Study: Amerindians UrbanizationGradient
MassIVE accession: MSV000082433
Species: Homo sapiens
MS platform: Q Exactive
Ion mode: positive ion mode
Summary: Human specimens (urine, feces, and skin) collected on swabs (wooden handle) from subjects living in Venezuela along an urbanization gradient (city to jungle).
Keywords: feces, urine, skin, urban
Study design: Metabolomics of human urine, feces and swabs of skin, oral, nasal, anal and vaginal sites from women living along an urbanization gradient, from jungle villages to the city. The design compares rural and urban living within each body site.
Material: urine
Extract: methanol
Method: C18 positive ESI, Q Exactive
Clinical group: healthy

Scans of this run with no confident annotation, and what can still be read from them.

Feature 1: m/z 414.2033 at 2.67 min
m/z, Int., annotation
74.060, 159, C3H8NO+
85.029, 38, 
95.086, 24, 
101.042, 33, 
120.081, 1000, C8H10N+
121.084, 28, 
131.049, 23, 
159.092, 32, 
161.046, 84, C6H9O5+
166.086, 301, C9H12NO2+
171.030, 27, 
176.107, 645, C11H14NO+
177.110, 22, 
186.092, 73, C12H12NO+
189.040, 243, 
203.070, 29, 
203.118, 26, 
221.129, 587, C12H17N2O2+
221.151, 23, 
222.132, 30, 
231.114, 73, C13H15N2O2+
249.123, 353, C13H17N2O3+
250.126, 21, 
251.107, 42, C17H15O2+
267.134, 232, C13H19N2O4+
277.118, 26, 
293.087, 91, 
396.193, 36, 
-> Likely Phe-Thr-Phe, CC(O)C(NC(=O)C(N)Cc1ccccc1)C(=O)NC(Cc1ccccc1)C(=O)O or a close isomer (C22H27N3O5, [M+H]+). Confidence 0.74.
Structure candidates for C22H27N3O5 [M+H]+, most likely first: Phe-Thr-Phe, CC(O)C(NC(=O)C(N)Cc1ccccc1)C(=O)NC(Cc1ccccc1)C(=O)O: 74% | other: 26%

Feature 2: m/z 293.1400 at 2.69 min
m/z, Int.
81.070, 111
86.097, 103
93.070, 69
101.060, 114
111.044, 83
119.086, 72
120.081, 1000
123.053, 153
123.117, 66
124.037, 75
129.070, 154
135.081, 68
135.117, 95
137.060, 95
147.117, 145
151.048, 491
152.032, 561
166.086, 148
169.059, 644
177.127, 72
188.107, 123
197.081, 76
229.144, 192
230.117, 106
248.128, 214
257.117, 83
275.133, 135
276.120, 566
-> Fragments with one fitting formula: 147.117 C11H15+, 135.117 C10H15+, 135.081 C9H11O+, 129.070 C10H9+, 123.117 C9H15+, 120.081 C8H10N+, 119.086 C9H11+, 111.044 C6H7O2+, 101.060 C5H9O2+, 93.070 C7H9+, 86.097 C5H12N+, 81.070 C6H9+.

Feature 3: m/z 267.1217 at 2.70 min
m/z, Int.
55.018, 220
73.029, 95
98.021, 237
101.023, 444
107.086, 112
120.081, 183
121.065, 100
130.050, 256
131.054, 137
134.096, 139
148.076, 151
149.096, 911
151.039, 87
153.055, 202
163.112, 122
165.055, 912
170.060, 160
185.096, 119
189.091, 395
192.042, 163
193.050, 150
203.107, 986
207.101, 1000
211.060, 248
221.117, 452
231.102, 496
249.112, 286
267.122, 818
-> Losses from the precursor: 2 H2O to 231.102, CH2O2 to 221.117, C2H4O2 to 207.101, CH2O2 + H2O to 203.107. Ranked ion formulas (unconfirmed): C14H19O5+ (78% of fragment height). Under C14H19O5+: fragments: 249.112 C14H17O4+, 231.102 C14H15O3+, 221.117 C13H17O3+, 211.060 C10H11O5+, 207.101 C12H15O3+, 203.107 C13H15O2+, 193.050 C10H9O4+, 189.091 C12H13O2+, 185.096 C13H13O+, 165.055 C9H9O3+, 163.112 C11H15O+, 153.055 C8H9O3+, 151.039 C8H7O3+, 149.096 C10H13O+, 121.065 C8H9O+, 107.086 C8H11+, 101.023 C4H5O3+, 73.029 C3H5O2+, 55.018 C3H3O+.
